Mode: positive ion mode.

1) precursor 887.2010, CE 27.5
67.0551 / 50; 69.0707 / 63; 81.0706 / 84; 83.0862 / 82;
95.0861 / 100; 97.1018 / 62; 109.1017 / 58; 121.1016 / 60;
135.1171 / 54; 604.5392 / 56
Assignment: Small ions: 109.1017 C8H13+, 97.1018 C7H13+, 95.0861 C7H11+, 83.0862 C6H11+, 81.0706 C6H9+, 69.0707 C5H9+, 67.0551 C5H7+. Formula: undetermined. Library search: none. The spectrum may be mixed. Retention time: 1283 s.

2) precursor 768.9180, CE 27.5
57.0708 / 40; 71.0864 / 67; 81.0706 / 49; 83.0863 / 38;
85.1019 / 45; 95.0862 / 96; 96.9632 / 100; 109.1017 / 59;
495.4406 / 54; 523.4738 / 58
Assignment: Small ions: 109.1017 C8H13+, 95.0862 C7H11+, 85.1019 C6H13+, 83.0863 C6H11+, 81.0706 C6H9+, 71.0864 C5H11+. Formula: undetermined. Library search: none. Retention time: 1287 s.

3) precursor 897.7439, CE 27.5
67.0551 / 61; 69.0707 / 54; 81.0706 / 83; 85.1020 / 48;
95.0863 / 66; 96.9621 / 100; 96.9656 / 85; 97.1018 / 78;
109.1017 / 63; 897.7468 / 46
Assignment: Small ions: 109.1017 C8H13+, 97.1018 C7H13+, 95.0863 C7H11+, 85.1020 C6H13+, 81.0706 C6H9+, 69.0707 C5H9+, 67.0551 C5H7+. Formula: undetermined. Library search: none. Retention time: 1290 s.

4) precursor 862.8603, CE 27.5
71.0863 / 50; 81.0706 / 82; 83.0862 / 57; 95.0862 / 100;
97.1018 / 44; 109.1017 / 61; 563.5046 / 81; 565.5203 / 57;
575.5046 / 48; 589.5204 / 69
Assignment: Small ions: 109.1017 C8H13+, 97.1018 C7H13+, 95.0862 C7H11+, 83.0862 C6H11+, 81.0706 C6H9+, 71.0863 C5H11+. Formula: undetermined. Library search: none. The spectrum may be mixed. Retention time: 1295 s.

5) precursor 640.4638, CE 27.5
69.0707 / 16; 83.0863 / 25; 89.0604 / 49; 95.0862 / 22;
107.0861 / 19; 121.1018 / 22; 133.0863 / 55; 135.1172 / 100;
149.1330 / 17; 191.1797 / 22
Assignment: Ion formula probably C32H66NO11+. The call may need more than this one scan. Confidence 0.79. Retention time: 1298 s.
Peak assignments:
69.0707 = C5H9+
83.0863 = C6H11+
89.0604 = C4H9O2+
95.0862 = C7H11+
107.0861 = C8H11+
133.0863 = C6H13O3+
191.1797 = C14H23+

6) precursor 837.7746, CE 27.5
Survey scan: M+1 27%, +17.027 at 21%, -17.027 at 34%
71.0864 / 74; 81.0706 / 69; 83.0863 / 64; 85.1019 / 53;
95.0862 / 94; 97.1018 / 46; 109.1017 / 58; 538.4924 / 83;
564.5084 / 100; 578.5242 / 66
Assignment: The ion is C52H102NO6+. Class: Glycerolipids. What was isolated is the M+1 isotope of that ion. Confidence 0.97. Retention time: 1299 s.

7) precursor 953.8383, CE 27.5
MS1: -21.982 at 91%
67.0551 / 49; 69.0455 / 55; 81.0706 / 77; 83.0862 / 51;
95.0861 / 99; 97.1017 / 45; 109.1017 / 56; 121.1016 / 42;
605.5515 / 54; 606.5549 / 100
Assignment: The ion is C61H110NO6+. Class: Glycerolipids. What was isolated is the M+1 isotope of that ion. Confidence 0.98. Retention time: 1304 s.

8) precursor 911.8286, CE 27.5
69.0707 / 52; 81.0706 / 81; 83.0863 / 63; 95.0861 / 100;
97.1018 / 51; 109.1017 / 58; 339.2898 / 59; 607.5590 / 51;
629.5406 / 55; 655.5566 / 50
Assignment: Small ions: 109.1017 C8H13+, 97.1018 C7H13+, 95.0861 C7H11+, 83.0863 C6H11+, 81.0706 C6H9+, 69.0707 C5H9+. Formula: undetermined. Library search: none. The spectrum may be mixed. Retention time: 1351 s.

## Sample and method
Species: Homo sapiens
Acquired on: Thermo Q Exactive Orbitrap
Extract: hexane phase (neutral lipids)
Clinical group: healthy
Material: adipose tissue
This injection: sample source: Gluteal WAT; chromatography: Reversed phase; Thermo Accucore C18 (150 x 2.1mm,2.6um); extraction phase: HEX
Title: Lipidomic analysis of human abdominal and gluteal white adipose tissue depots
